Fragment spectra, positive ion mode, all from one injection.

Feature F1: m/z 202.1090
major (>30%): 161.082 [C8H9N4+ (loss of C2H3N)] 202.109 [C10H12N5+ (precursor)] | moderate (10-30%): 120.056 [C6H6N3+ (loss of C4H6N2)] 134.071 [C7H8N3+ (loss of C3H4N2)] 160.087 [C9H10N3+ (loss of CH2N2)] 162.090 [C8H10N4+•] 175.098 [C9H11N4+ (loss of HCN)] 179.093 | minor (<10%): 81.045 [C4H5N2+] 83.061 [C4H7N2+] 95.061 [C5H7N2+] 107.061 [C6H7N2+ (loss of C4H5N3)] 111.969 119.061 [C7H7N2+ (loss of C3H5N3)] 121.064 121.076 [C7H9N2+ (loss of C3H3N3)] 122.072 [C6H8N3+ (loss of C4H4N2)] 129.979 133.076 [C8H9N2+ (loss of C2H3N3)] 135.067 [C6H7N4+ (loss of C4H5N)] 136.087 [C7H10N3+ (loss of C3H2N2)] 148.087 [C8H10N3+ (loss of C2H2N2)] 159.066 [C8H7N4+ (loss of C2H5N)] 162.078 [C7H8N5+ (loss of C3H4)] 162.103 [C9H12N3+ (loss of CN2)] 174.102 185.082 [C10H9N4+ (loss of NH3)] 186.103
Interpretation: Ion formula C10H12N5+; adduct and structure open. This scan alone may not settle the call. Estimated probability 0.97. RT = 532 s

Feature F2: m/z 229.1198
major (>30%): 187.098 [C10H11N4+ (loss of CH2N2)] 188.092 229.120 [C11H13N6+ (precursor)] | moderate (10-30%): 90.977 109.076 [C6H9N2+] 110.072 [C5H8N3+] 120.056 [C6H6N3+] 122.072 [C6H8N3+] 134.071 [C7H8N3+ (loss of C4H5N3)] 136.087 [C7H10N3+ (loss of C4H3N3)] 146.071 [C8H8N3+ (loss of C3H5N3)] 147.067 [C7H7N4+ (loss of C4H6N2)] 148.087 [C8H10N3+ (loss of C3H3N3)] 149.082 [C7H9N4+ (loss of C4H4N2)] 160.087 [C9H10N3+ (loss of C2H3N3)] 161.082 [C8H9N4+ (loss of C3H4N2)] 162.103 [C9H12N3+ (loss of C2HN3)] 163.098 [C8H11N4+ (loss of C3H2N2)] 173.082 [C9H9N4+ (loss of C2H4N2)] 175.098 [C9H11N4+ (loss of C2H2N2)] 186.103 189.100 189.114 [C10H13N4+ (loss of CN2)] 201.114 202.109 [C10H12N5+ (loss of HCN)] 203.129 212.094 [C11H10N5+ (loss of NH3)] 213.115
Interpretation: Best ion formula, uncertain: C11H13N6+. This spectrum alone may not be enough to confirm it. Estimated probability 0.74. RT = 532 s

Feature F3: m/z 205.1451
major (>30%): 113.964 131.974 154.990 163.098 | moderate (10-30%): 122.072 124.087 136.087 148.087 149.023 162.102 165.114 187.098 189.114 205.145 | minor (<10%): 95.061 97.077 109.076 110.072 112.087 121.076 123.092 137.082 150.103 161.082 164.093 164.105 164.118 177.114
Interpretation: Precursor loses C3H6 to 163.098. By mass alone: 164.118 C9H14N3+, 150.103 C8H12N3+, 148.087 C8H10N3+, 136.087 C7H10N3+, 124.087 C6H10N3+, 123.092 C7H11N2+, 122.072 C6H8N3+, 121.076 C7H9N2+, 112.087 C5H10N3+, 110.072 C5H8N3+, 109.076 C6H9N2+, 97.077 C5H9N2+, 95.061 C5H7N2+. RT = 532 s

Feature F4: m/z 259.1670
major (>30%): 97.077 [C5H9N2+] 109.076 [C6H9N2+] 110.072 [C5H8N3+] 111.092 [C6H11N2+] 112.087 [C5H10N3+] 122.072 [C6H8N3+] 124.087 [C6H10N3+] 134.072 [C7H8N3+] 136.087 [C7H10N3+] 148.087 [C8H10N3+] 149.082 [C7H9N4+] 150.103 [C8H12N3+] 151.098 [C7H11N4+] 163.098 [C8H11N4+ (loss of C5H8N2)] 175.098 [C9H11N4+ (loss of C4H8N2)] 176.093 [C8H10N5+ (loss of C5H9N)] 177.114 201.114 [C11H13N4+ (loss of C2H6N2)] 216.125 [C11H14N5+ (loss of C2H5N)] 217.120 [C10H13N6+ (loss of C3H6)] 242.141 [C13H16N5+ (loss of NH3)] 259.167 [C13H19N6+ (precursor)] | moderate (10-30%): 95.061 [C5H7N2+] 137.082 [C6H9N4+] 138.103 [C7H12N3+] 162.102 [C9H12N3+ (loss of C4H7N3)] 190.109 [C9H12N5+ (loss of C4H7N)] 218.143
Interpretation: Best ion formula, uncertain: C13H19N6+. This ion alone may not settle the call. Estimated probability 0.78. RT = 534 s

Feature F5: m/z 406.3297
major (>30%): 360.324 [C22H43NNaO+ (loss of CH2O2)] | moderate (10-30%): 361.327 406.330 [C23H45NNaO3+ (precursor)]
Interpretation: Best ion formula, uncertain: C23H45NNaO3+. This scan alone may not settle the call. Estimated probability 0.90. RT = 535 s.
Possible structures for C23H45NO3 [M+Na]+ (probability): Serinolamide A, CCCCCCCCCCCCCC=CCCC(=O)N(C)C(CO)COC 0.21; 11-(dodecanoylamino)undecanoic acid, CCCCCCCCCCCC(=O)NCCCCCCCCCCC(=O)O 0.03; not listed 0.76

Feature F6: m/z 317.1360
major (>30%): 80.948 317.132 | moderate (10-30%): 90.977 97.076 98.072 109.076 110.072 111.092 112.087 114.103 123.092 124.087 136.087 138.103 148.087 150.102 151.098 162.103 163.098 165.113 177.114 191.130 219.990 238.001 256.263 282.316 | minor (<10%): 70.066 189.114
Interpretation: By mass alone: 162.103 C9H12N3+, 138.103 C7H12N3+, 136.087 C7H10N3+, 124.087 C6H10N3+, 123.092 C7H11N2+, 114.103 C5H12N3+, 112.087 C5H10N3+, 111.092 C6H11N2+, 110.072 C5H8N3+, 109.076 C6H9N2+, 97.076 C5H9N2+, 70.066 C4H8N+. Possible markers: 110.072 (histidine immonium), 70.066 (proline immonium). RT = 532 s

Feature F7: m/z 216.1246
major (>30%): 80.949 175.098 [C9H11N4+ (loss of C2H3N)] 216.125 [C11H14N5+ (precursor)] | moderate (10-30%): 60.056 90.977 110.072 [C5H8N3+] 122.072 [C6H8N3+ (loss of C5H6N2)] 133.076 [C8H9N2+ (loss of C3H5N3)] 134.071 [C7H8N3+ (loss of C4H6N2)] 135.067 [C6H7N4+ (loss of C5H7N)] 136.087 [C7H10N3+ (loss of C4H4N2)] 148.087 [C8H10N3+ (loss of C3H4N2)] 149.082 [C7H9N4+ (loss of C4H5N)] 151.941 158.071 [C9H8N3+ (loss of C2H6N2)] 173.082 [C9H9N4+ (loss of C2H5N)] 174.077 [C8H8N5+ (loss of C3H6)] 174.102 176.093 [C8H10N5+ (loss of C3H4)] 176.106 [C9H12N4+•] 177.101 188.093 [C9H10N5+ (loss of C2H4)] 189.113 [C10H13N4+ (loss of HCN)] 192.019 199.098 [C11H11N4+ (loss of NH3)] 200.093 [C10H10N5+ (loss of CH4)] | minor (<10%): 147.067 [C7H7N4+ (loss of C4H7N)] 161.082 [C8H9N4+ (loss of C3H5N)]
Interpretation: Best ion formula, uncertain: C11H14N5+. Estimated probability 0.72. RT = 532 s

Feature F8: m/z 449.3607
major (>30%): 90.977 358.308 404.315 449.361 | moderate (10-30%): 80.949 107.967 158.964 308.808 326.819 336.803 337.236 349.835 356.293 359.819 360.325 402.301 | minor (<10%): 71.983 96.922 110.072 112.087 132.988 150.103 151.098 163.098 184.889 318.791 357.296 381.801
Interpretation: By mass alone: 163.098 C8H11N4+, 151.098 C7H11N4+, 150.103 C8H12N3+, 112.087 C5H10N3+, 110.072 C5H8N3+. RT = 533 s

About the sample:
Source: Mus musculus
Mass spectrometer: Q Exactive Plus
Strain: Neuro-2a
Material: cells
Treatment: acetamiprid
Dataset: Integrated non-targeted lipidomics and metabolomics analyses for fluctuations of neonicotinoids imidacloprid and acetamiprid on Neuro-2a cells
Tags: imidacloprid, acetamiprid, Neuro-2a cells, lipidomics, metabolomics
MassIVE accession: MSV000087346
